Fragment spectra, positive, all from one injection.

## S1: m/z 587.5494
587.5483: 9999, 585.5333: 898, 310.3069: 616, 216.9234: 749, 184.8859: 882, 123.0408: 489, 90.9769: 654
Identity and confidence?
Reads as inorganic or metal-containing ion. RT = 720 s

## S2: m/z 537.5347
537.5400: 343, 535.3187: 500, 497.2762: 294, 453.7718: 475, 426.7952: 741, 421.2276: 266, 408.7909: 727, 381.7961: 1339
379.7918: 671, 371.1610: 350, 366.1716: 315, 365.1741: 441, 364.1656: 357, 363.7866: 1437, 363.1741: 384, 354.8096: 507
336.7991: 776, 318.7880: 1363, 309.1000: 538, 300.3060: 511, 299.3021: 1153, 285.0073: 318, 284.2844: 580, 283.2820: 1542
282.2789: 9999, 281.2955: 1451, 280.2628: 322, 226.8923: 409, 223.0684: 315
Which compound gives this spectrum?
Main product ions: 282.2789 C18H36NO+, 281.2955 C18H37N2+. [M+H]+ of C34H68N2O2; a weak lead is N-[2-(hexadecanoylamino)ethyl]hexadecanamide, CCCCCCCCCCCCCCCC(=O)NCCNC(=O)CCCCCCCCCCCCCCC or something close to it. RT = 632 s.
Chance of each structure for C34H68N2O2 [M+H]+: N-[2-(hexadecanoylamino)ethyl]hexadecanamide, CCCCCCCCCCCCCCCC(=O)NCCNC(=O)CCCCCCCCCCCCCCC, p=0.63; not listed, p=0.37

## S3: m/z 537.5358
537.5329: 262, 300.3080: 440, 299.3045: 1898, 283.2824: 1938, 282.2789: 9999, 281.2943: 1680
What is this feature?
Fragments: 299.3045 C18H39N2O+, 282.2789 C18H36NO+, 281.2943 C18H37N2+. [M+H]+ of C34H68N2O2; a weak lead is N-[2-(hexadecanoylamino)ethyl]hexadecanamide, CCCCCCCCCCCCCCCC(=O)NCCNC(=O)CCCCCCCCCCCCCCC or something close to it. RT = 692 s.
Chance of each structure for C34H68N2O2 [M+H]+: N-[2-(hexadecanoylamino)ethyl]hexadecanamide, CCCCCCCCCCCCCCCC(=O)NCCNC(=O)CCCCCCCCCCCCCCC, p=0.68; not listed, p=0.32

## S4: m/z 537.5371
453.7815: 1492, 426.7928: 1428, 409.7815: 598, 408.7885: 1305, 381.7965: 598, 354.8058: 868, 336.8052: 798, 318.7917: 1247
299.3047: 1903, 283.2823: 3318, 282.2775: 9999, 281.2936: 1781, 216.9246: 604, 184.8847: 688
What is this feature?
Main product ions: 299.3047 C18H39N2O+, 282.2775 C18H36NO+, 281.2936 C18H37N2+. [M+H]+ of C34H68N2O2; a weak lead is N-[2-(hexadecanoylamino)ethyl]hexadecanamide, CCCCCCCCCCCCCCCC(=O)NCCNC(=O)CCCCCCCCCCCCCCC or something close to it. RT = 725 s.
Chance of each structure for C34H68N2O2 [M+H]+: N-[2-(hexadecanoylamino)ethyl]hexadecanamide, CCCCCCCCCCCCCCCC(=O)NCCNC(=O)CCCCCCCCCCCCCCC, p=0.65; not listed, p=0.35

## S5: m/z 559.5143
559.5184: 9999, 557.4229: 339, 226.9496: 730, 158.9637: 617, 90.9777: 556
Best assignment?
Reads as inorganic or metal-containing ion. A better scan would help confirm this. RT = 721 s

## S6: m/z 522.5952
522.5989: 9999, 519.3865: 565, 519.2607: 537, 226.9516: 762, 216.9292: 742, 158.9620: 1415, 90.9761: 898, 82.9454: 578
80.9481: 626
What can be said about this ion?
Ion formula probably C36H76N+. RT = 717 s

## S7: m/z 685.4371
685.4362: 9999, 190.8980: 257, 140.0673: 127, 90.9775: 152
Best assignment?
Reads as siloxane background ion. A better scan would help confirm this. RT = 675 s

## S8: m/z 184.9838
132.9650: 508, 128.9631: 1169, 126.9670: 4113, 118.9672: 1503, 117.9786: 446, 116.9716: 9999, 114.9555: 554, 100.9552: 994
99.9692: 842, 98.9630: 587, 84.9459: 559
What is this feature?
Reads as inorganic or metal-containing ion. RT = 700 s

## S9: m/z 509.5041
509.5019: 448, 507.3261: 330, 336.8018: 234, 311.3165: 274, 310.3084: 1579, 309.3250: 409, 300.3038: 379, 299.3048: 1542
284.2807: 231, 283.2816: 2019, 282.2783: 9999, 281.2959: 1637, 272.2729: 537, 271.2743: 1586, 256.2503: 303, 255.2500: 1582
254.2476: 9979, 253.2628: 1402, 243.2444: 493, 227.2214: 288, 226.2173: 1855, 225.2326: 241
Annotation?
Fragments: 310.3084 C20H40NO+, 282.2783 C18H36NO+, 281.2959 C18H37N2+, 271.2743 C16H35N2O+, 254.2476 C16H32NO+, 226.2173 C14H28NO+. [M+H]+ of C32H64N2O2; a weak lead is N-[2-(tetradecanoylamino)ethyl]hexadecanamide, CCCCCCCCCCCCCCCC(=O)NCCNC(=O)CCCCCCCCCCCCC or something close to it. RT = 642 s.
Chance of each structure for C32H64N2O2 [M+H]+: N-[2-(tetradecanoylamino)ethyl]hexadecanamide, CCCCCCCCCCCCCCCC(=O)NCCNC(=O)CCCCCCCCCCCCC, p=0.50; not listed, p=0.50

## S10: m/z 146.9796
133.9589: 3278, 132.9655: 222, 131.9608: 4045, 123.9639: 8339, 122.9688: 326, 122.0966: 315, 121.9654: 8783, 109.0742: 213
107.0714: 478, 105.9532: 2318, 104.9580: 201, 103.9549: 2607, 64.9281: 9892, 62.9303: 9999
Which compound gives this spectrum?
Reads as inorganic or metal-containing ion. RT = 729 s

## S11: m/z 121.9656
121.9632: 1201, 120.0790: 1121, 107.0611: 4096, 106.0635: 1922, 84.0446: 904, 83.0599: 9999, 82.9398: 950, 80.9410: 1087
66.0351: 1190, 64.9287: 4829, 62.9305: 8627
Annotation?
Reads as inorganic or metal-containing ion. RT = 729 s

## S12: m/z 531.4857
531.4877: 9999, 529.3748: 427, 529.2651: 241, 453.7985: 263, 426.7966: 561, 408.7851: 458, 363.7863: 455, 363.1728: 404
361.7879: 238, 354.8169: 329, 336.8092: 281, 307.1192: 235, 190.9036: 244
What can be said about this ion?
Ion formula C32H64N2NaO2+; adduct and structure open. This ion alone may not settle the call. RT = 642 s

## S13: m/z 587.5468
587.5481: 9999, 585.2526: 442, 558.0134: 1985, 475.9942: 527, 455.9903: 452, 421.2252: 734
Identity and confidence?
Ion formula C36H72N2NaO2+; adduct and structure open. This ion alone may not settle the call. RT = 632 s

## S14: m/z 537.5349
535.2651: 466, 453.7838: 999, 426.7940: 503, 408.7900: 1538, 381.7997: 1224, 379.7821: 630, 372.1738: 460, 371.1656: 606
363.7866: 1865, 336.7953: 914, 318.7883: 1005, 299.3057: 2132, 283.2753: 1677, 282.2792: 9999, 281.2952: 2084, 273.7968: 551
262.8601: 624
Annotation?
Assigned ions: 299.3057 C18H39N2O+, 283.2753 C17H35N2O+, 282.2792 C18H36NO+, 281.2952 C18H37N2+. [M+H]+ of C34H68N2O2; a weak lead is N-[2-(hexadecanoylamino)ethyl]hexadecanamide, CCCCCCCCCCCCCCCC(=O)NCCNC(=O)CCCCCCCCCCCCCCC or something close to it. Likely class: Fatty Acyls. RT = 664 s.
Chance of each structure for C34H68N2O2 [M+H]+: N-[2-(hexadecanoylamino)ethyl]hexadecanamide, CCCCCCCCCCCCCCCC(=O)NCCNC(=O)CCCCCCCCCCCCCCC, p=0.62; not listed, p=0.38

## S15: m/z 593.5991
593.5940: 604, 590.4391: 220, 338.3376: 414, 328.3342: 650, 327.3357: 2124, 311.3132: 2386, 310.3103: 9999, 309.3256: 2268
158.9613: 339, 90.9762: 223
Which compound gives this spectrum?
Likely CCCCCCCCCCCCCCCCCC(=O)NCCNC(=O)CCCCCCCCCCCCCCCCC or a close isomer (C38H76N2O2, [M+H]+). Likely class: Fatty Acyls. RT = 721 s.
Chance of each structure for C38H76N2O2 [M+H]+: CCCCCCCCCCCCCCCCCC(=O)NCCNC(=O)CCCCCCCCCCCCCCCCC, p=0.75; not listed, p=0.25

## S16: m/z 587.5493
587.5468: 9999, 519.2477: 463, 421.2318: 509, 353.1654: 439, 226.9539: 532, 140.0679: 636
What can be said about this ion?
Reads as inorganic or metal-containing ion. A better scan would help confirm this. RT = 687 s

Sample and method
Organism: Acinonyx jubatus
Acquired on: maXis
This injection: health: healthy; material: feces; time: day 3 of diet change
Title: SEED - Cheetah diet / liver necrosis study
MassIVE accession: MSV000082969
